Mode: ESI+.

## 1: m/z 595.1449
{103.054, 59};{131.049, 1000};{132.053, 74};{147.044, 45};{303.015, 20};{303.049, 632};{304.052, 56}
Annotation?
Fragments with one fitting formula: 103.054 C8H7+. Formula: undetermined. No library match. It comes off at 198 s.

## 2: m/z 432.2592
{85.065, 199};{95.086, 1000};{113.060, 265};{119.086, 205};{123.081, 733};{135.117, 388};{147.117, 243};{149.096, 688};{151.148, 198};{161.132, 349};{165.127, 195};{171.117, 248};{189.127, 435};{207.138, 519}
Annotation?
Fragments with one fitting formula: 171.117 C13H15+, 161.132 C12H17+, 151.148 C11H19+, 149.096 C10H13O+, 147.117 C11H15+, 123.081 C8H11O+, 119.086 C9H11+, 113.060 C6H9O2+, 95.086 C7H11+, 85.065 C5H9O+. Formula: undetermined. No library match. It comes off at 98 s.

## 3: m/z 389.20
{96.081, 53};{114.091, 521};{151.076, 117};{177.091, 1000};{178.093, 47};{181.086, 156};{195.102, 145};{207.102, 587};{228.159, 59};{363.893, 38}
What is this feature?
Fragments with one fitting formula: 114.091 C6H12NO+, 96.081 C6H10N+. Formula: undetermined. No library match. It comes off at 164 s.

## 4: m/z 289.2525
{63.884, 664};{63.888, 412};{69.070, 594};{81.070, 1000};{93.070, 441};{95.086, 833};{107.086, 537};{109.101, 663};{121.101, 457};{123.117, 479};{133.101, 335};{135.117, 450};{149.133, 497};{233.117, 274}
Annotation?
Fragments with one fitting formula: 149.133 C11H17+, 123.117 C9H15+, 109.101 C8H13+, 107.086 C8H11+, 95.086 C7H11+, 93.070 C7H9+, 81.070 C6H9+, 69.070 C5H9+. Formula: undetermined. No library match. It comes off at 166 s.

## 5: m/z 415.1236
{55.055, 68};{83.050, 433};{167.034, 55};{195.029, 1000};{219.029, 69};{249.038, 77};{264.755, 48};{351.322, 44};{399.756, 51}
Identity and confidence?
Fragments with one fitting formula: 83.050 C5H7O+. Formula: undetermined. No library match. It comes off at 89 s.

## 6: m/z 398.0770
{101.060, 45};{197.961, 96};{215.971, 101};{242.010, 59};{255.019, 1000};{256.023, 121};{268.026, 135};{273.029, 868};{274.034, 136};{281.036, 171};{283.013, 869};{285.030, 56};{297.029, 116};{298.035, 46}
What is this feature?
Probably not a sample metabolite as such: iron adduct ion, FeC15H22N2O7+. Estimated probability 0.76. It comes off at 82 s.

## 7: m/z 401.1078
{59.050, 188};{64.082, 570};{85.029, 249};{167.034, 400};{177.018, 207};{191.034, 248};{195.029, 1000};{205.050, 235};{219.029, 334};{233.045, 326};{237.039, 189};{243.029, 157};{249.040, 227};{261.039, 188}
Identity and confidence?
Fragments with one fitting formula: 85.029 C4H5O2+, 59.050 C3H7O+. Formula: undetermined. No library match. It comes off at 82 s.

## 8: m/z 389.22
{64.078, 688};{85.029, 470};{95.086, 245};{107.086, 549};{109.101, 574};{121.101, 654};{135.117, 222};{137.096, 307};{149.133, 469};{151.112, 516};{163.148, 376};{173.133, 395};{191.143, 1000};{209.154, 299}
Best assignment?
Fragments with one fitting formula: 173.133 C13H17+, 163.148 C12H19+, 149.133 C11H17+, 109.101 C8H13+, 107.086 C8H11+, 95.086 C7H11+, 85.029 C4H5O2+. Formula: undetermined. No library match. It comes off at 108 s.

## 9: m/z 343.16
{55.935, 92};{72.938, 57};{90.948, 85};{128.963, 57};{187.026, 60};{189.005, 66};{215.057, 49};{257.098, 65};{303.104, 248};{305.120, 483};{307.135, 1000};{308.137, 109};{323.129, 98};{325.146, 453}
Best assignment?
Probably not a sample metabolite as such: iron adduct ion, FeC16H32N2Cl+. Estimated probability 0.57. It comes off at 220 s.

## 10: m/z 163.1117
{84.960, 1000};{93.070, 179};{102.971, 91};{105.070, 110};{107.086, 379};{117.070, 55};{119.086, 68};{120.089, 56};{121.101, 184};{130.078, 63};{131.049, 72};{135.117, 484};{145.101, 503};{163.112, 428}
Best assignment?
Fragments with one fitting formula: 145.101 C11H13+, 119.086 C9H11+, 117.070 C9H9+, 107.086 C8H11+, 105.070 C8H9+, 93.070 C7H9+. Formula: undetermined. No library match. It comes off at 99 s.

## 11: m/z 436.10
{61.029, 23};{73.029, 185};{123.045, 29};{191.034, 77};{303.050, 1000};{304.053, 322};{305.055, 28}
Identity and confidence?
Fragments with one fitting formula: 73.029 C3H5O2+. Formula: undetermined. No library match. It comes off at 125 s.

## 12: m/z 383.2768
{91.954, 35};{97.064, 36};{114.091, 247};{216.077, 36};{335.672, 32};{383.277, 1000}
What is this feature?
Fragments with one fitting formula: 114.091 C6H12NO+. Formula: undetermined. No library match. It comes off at 191 s.

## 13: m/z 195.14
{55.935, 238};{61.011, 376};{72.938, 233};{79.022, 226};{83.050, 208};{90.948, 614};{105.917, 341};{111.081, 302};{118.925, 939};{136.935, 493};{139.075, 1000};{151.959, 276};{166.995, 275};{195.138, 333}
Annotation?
Fragments with one fitting formula: 111.081 C7H11O+, 83.050 C5H7O+. Formula: undetermined. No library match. It comes off at 88 s.

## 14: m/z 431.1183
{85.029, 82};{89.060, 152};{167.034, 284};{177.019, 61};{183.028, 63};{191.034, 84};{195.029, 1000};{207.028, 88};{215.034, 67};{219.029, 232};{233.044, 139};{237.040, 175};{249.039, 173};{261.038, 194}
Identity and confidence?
Fragments with one fitting formula: 89.060 C4H9O2+, 85.029 C4H5O2+. Possible markers: 89.060 (polyethylene glycol unit). Formula: undetermined. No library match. It comes off at 70 s.

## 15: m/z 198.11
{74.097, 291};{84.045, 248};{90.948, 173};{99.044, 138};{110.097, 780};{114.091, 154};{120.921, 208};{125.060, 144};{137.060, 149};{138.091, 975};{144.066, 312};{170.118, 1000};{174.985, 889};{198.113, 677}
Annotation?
Fragments with one fitting formula: 114.091 C6H12NO+, 74.097 C4H12N+. Formula: undetermined. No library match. It comes off at 95 s.

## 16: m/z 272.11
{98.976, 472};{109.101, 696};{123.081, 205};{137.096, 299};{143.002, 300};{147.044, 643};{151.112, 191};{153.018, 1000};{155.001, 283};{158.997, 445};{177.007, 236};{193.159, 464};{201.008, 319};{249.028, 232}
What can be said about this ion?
Formula: undetermined. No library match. It comes off at 132 s.

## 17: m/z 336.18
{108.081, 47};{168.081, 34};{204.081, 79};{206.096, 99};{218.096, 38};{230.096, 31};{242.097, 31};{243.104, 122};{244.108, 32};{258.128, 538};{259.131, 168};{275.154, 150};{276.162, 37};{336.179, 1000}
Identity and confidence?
Tentative composition C21H23N2O2+. The selected precursor is its M+1 isotope peak. Estimated probability 0.71. It comes off at 139 s.

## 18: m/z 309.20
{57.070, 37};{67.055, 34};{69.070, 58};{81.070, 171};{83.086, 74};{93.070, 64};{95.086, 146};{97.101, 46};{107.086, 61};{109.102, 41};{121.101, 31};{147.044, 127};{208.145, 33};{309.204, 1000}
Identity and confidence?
Fragments with one fitting formula: 109.102 C8H13+, 107.086 C8H11+, 97.101 C7H13+, 95.086 C7H11+, 93.070 C7H9+, 83.086 C6H11+, 81.070 C6H9+, 69.070 C5H9+, 67.055 C5H7+, 57.070 C4H9+. Formula: undetermined. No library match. It comes off at 196 s.

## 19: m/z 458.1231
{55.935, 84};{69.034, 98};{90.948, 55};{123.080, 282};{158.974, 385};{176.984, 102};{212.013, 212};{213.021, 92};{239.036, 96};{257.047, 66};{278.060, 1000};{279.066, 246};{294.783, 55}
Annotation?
Probably not a sample metabolite as such: iron adduct ion, FeC16H33NO8Cl+. Estimated probability 0.50. It comes off at 86 s.

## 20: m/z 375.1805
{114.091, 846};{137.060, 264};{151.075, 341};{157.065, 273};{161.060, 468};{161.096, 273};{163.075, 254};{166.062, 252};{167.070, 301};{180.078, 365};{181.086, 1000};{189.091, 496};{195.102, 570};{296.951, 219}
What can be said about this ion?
Fragments with one fitting formula: 114.091 C6H12NO+. Formula: undetermined. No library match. It comes off at 164 s.

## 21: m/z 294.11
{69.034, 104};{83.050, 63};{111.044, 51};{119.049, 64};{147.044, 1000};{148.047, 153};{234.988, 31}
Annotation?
Fragments with one fitting formula: 111.044 C6H7O2+, 83.050 C5H7O+, 69.034 C4H5O+. Formula: undetermined. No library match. It comes off at 209 s.

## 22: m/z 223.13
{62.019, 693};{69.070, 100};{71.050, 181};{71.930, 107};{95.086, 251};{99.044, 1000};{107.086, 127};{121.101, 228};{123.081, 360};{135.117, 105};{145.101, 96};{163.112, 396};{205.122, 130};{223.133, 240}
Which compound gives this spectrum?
Fragments with one fitting formula: 99.044 C5H7O2+, 95.086 C7H11+, 71.050 C4H7O+, 69.070 C5H9+. Formula: undetermined. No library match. It comes off at 71 s.

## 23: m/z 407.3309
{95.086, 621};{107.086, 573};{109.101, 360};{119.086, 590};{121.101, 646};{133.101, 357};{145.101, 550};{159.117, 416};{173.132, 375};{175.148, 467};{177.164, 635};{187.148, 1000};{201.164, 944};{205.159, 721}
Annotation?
Fragments with one fitting formula: 173.132 C13H17+, 159.117 C12H15+, 145.101 C11H13+, 119.086 C9H11+, 109.101 C8H13+, 107.086 C8H11+, 95.086 C7H11+. Formula: undetermined. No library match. It comes off at 283 s.

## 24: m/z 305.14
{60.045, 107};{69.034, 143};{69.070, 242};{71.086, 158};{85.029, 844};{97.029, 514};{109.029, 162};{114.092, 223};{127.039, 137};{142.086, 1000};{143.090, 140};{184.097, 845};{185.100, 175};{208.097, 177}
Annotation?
Fragments with one fitting formula: 127.039 C6H7O3+, 114.092 C6H12NO+, 109.029 C6H5O2+, 97.029 C5H5O2+, 85.029 C4H5O2+, 71.086 C5H11+, 69.070 C5H9+, 69.034 C4H5O+, 60.045 C2H6NO+. Formula: undetermined. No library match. It comes off at 81 s.

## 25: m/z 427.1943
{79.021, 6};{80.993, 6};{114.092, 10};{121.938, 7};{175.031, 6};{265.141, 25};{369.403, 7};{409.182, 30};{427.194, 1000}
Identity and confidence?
Fragments with one fitting formula: 114.092 C6H12NO+. Formula: undetermined. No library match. It comes off at 97 s.

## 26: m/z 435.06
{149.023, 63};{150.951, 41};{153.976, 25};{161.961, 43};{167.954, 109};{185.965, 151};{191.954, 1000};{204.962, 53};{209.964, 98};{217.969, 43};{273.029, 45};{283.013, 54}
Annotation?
Likely inorganic or metal-containing ion. Estimated probability 0.80. It comes off at 82 s.

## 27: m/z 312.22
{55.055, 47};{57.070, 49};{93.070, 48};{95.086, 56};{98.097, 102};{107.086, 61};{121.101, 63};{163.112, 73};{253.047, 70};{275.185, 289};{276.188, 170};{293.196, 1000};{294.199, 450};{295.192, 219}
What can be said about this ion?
Fragments with one fitting formula: 107.086 C8H11+, 98.097 C6H12N+, 95.086 C7H11+. Formula: undetermined. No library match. It comes off at 221 s.

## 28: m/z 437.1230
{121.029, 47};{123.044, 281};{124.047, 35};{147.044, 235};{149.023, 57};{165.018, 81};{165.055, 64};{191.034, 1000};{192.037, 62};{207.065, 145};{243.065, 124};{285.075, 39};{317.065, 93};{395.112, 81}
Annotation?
Fragments with one fitting formula: 123.044 C7H7O2+. Formula: undetermined. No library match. It comes off at 118 s.

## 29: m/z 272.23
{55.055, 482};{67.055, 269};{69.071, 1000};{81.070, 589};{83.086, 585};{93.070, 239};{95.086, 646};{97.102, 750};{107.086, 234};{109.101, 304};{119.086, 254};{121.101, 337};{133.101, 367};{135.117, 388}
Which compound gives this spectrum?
A weak lead: FA 16:1;O, C16H30O3, [M+H]+. The selected precursor is its M+1 isotope peak. Estimated probability 0.53. It comes off at 221 s.

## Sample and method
Organism or sample type: Euphorbiaceae
Mass spectrometer: Q-Exactive Plus
Preparation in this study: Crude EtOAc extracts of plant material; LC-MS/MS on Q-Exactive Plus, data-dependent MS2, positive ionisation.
Material: plant crude extract
Method: Q-Exactive Plus, ddMS2, positive mode
Extract: ethyl acetate
Setting: New Caledonia
Dataset: New Caledonian Euphorbiaceae part2
